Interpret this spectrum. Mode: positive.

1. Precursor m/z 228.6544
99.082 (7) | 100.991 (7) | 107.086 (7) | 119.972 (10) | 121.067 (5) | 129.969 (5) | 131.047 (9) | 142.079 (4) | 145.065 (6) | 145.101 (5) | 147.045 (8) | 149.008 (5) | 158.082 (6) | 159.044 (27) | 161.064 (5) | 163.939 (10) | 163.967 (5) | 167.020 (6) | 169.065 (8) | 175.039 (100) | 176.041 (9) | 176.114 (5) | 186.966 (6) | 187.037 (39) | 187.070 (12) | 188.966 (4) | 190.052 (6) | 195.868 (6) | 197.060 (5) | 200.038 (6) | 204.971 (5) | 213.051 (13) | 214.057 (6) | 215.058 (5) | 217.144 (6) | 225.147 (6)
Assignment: No annotation. Observed at 625 s.

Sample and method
Species: Citrus sinensis
MS platform: maXis 4G
Preparation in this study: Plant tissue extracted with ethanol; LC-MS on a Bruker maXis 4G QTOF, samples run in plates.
Hlb disease rating: 1.5
Genotype: rootstock: Sour Orange
Strain: Parson Brown
Health: Survivor
Material: Roots
Dataset: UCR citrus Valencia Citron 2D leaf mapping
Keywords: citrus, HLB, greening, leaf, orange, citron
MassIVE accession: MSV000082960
